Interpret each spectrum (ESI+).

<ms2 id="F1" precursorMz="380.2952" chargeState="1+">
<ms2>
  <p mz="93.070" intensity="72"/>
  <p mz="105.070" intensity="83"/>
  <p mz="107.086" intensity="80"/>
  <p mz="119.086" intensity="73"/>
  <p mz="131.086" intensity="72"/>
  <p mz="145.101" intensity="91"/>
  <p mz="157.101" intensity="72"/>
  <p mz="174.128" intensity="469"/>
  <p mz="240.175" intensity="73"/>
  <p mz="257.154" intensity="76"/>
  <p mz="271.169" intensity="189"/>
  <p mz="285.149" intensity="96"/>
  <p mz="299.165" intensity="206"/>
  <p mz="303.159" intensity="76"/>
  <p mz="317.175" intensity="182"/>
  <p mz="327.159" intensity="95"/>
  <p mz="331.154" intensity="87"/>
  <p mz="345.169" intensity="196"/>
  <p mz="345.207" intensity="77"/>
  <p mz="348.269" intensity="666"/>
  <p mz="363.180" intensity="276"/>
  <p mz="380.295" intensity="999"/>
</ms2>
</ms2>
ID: Tentative composition C26H38NO+. It comes off at 8.3 min.
Annotated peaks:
  93.070 C7H9+
  105.070 C8H9+
  107.086 C8H11+
  119.086 C9H11+
  131.086 C10H11+
  145.101 C11H13+
  157.101 C12H13+
  174.128 C12H16N+
  240.175 C17H22N+
  348.269 C25H34N+ (CH4O lost)
  380.295 C26H38NO+ precursor

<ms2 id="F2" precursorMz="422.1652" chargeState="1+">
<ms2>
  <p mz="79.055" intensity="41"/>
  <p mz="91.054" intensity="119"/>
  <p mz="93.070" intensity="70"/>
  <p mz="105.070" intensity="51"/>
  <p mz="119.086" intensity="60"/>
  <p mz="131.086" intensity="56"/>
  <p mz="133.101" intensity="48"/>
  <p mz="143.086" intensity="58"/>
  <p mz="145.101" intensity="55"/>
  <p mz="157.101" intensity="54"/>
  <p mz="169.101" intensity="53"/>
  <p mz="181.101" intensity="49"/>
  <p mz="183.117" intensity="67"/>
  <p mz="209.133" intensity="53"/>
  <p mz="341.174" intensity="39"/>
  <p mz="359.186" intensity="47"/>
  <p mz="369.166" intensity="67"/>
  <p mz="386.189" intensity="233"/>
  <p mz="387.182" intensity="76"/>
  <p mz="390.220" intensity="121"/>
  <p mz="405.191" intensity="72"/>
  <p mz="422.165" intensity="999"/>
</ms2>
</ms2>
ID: Losses from the precursor: HCl to 386.189. Small ions: 169.101 C13H13+, 157.101 C12H13+, 145.101 C11H13+, 143.086 C11H11+, 133.101 C10H13+, 131.086 C10H11+, 119.086 C9H11+, 105.070 C8H9+, 93.070 C7H9+, 91.054 C7H7+, 79.055 C6H7+. Possible markers: 91.054 (benzyl or tropylium). Formula: undetermined. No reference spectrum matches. It comes off at 7.9 min.

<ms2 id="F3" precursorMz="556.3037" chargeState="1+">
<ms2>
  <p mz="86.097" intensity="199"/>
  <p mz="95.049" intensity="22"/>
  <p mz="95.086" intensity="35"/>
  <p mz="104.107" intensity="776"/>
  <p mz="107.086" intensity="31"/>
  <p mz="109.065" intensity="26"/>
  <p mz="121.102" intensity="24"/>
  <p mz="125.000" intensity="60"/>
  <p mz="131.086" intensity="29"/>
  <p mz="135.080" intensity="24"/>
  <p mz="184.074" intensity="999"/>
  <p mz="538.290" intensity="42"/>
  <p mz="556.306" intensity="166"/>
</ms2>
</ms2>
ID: C28H47NO8P+; most likely C28H46NO8P as [M+H]+. No structure assigned. It comes off at 8.3 min.
Annotated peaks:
  86.097 C5H12N+
  104.107 C5H14NO+
  125.000 C2H6O4P+
  184.074 C5H15NO4P+
  556.306 C28H47NO8P+ precursor

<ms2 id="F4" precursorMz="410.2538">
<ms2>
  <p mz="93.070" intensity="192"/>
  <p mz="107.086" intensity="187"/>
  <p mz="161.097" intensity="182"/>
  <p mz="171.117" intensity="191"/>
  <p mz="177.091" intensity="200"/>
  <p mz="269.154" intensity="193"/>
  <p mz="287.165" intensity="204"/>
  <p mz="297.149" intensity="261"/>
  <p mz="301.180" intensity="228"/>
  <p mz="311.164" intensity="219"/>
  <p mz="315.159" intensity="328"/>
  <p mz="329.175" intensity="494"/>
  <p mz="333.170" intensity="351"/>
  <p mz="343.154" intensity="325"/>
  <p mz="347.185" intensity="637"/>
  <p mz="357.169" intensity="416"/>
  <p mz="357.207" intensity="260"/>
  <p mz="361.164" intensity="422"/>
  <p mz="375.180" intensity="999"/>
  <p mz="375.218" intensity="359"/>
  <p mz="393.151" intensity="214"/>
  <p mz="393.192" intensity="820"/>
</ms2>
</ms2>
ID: C22H36NO6+; most likely C22H32O6 as [M+NH4]+. No structure assigned. It comes off at 8.0 min.
Annotated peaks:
  93.070 C7H9+
  107.086 C8H11+
  161.097 C11H13O+
  171.117 C13H15+
  177.091 C11H13O2+
  297.149 C19H21O3+
  301.180 C19H25O3+
  311.164 C20H23O3+ (C2H13NO3 lost)
  315.159 C19H23O4+ (C3H13NO2 lost)
  329.175 C20H25O4+ (C2H11NO2 lost)
  333.170 C19H25O5+ (C3H11NO lost)
  347.185 C20H27O5+ (C2H9NO lost)
  357.207 C22H29O4+ (2 H2O + NH3 lost)

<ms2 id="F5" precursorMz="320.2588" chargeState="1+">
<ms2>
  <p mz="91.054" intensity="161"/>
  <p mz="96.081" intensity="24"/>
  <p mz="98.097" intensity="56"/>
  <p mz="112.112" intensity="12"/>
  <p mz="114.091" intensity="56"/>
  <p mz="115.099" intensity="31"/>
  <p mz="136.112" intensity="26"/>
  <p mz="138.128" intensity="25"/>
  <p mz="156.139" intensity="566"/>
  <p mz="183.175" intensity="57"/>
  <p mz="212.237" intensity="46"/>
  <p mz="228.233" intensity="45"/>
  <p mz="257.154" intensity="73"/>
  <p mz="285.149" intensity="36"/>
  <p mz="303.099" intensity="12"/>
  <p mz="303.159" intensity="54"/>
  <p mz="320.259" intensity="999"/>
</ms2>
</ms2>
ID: C20H34NO2+; most likely C20H33NO2 as [M+H]+. No structure assigned. It comes off at 7.9 min.
Annotated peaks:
  91.054 C7H7+
  96.081 C6H10N+
  98.097 C6H12N+
  114.091 C6H12NO+
  136.112 C9H14N+
  138.128 C9H16N+
  156.139 C9H18NO+
  183.175 C12H23O+
  212.237 C14H30N+
  228.233 C14H30NO+ (C6H4O lost)
  320.259 C20H34NO2+ precursor

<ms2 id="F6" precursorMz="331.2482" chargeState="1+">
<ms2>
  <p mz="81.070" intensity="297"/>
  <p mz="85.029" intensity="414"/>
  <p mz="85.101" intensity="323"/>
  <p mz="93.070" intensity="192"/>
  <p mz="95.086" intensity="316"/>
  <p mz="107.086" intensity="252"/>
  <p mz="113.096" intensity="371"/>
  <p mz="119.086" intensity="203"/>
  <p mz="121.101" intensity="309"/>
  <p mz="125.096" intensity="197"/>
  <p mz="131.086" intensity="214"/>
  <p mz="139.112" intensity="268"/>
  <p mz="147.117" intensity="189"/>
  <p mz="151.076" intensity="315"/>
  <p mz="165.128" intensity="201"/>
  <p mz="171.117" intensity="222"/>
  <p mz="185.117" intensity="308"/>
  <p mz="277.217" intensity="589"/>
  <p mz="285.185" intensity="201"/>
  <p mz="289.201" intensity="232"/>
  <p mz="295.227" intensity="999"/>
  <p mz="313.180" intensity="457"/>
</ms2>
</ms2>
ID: Tentative composition C18H35O5+. It comes off at 8.1 min.
Annotated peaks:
  81.070 C6H9+
  85.029 C4H5O2+
  85.101 C6H13+
  93.070 C7H9+
  95.086 C7H11+
  107.086 C8H11+
  113.096 C7H13O+
  119.086 C9H11+
  121.101 C9H13+
  125.096 C8H13O+
  131.086 C10H11+
  139.112 C9H15O+
  147.117 C11H15+
  151.076 C9H11O2+
  165.128 C11H17O+
  171.117 C13H15+
  185.117 C10H17O3+
  277.217 C18H29O2+ (3 H2O lost)
  289.201 C15H29O5+ (C3H6 lost)
  295.227 C18H31O3+ (2 H2O lost)

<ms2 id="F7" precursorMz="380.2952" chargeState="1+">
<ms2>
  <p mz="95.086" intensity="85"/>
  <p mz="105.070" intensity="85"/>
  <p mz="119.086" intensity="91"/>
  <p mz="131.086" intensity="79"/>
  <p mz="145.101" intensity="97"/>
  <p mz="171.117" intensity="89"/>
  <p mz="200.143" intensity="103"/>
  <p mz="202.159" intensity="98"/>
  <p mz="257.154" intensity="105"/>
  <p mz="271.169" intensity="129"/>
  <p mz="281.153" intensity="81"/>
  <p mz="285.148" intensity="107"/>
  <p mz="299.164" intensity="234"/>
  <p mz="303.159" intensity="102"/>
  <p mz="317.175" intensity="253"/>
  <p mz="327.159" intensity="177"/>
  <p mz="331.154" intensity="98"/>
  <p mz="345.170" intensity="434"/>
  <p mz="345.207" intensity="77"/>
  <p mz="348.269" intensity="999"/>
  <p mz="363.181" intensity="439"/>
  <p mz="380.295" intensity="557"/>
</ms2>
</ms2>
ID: Tentative composition C26H38NO+. Much of the strong signal is not assigned to this ion. It comes off at 7.9 min.

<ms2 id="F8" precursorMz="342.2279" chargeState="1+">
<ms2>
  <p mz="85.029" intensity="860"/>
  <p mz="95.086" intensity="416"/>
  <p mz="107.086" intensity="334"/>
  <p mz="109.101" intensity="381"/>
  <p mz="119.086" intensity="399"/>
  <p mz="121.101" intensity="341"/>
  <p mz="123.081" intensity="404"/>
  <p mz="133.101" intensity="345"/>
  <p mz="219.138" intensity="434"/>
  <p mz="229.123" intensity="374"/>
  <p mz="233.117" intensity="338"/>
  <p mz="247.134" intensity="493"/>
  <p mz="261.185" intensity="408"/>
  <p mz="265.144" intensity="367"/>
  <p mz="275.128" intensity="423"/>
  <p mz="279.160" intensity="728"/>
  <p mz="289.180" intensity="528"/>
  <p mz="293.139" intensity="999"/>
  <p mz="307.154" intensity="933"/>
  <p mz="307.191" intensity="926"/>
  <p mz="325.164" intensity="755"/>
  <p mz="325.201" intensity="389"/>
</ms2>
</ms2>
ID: C18H32NO5+; most likely C18H28O5 as [M+NH4]+. No structure assigned. It comes off at 8.1 min.
Annotated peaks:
  85.029 C4H5O2+
  95.086 C7H11+
  107.086 C8H11+
  109.101 C8H13+
  119.086 C9H11+
  121.101 C9H13+
  123.081 C8H11O+
  133.101 C10H13+
  229.123 C15H17O2+
  247.134 C15H19O3+ (C3H13NO2 lost)
  261.185 C17H25O2+ (CH7NO3 lost)
  265.144 C15H21O4+ (C3H11NO lost)
  279.160 C16H23O4+ (C2H9NO lost)
  289.180 C18H25O3+ (2 H2O + NH3 lost)
  307.191 C18H27O4+ (H2O + NH3 lost)
  325.201 C18H29O5+ (NH3 lost)

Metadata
Source given for the study: Ocean Environmental Samples
Instrument: Q Exactive
Run details: method: Q Exactive LC-MS
Project: 220420 PlumesBlooms EnvMetabOrbi
Tags: Ocean
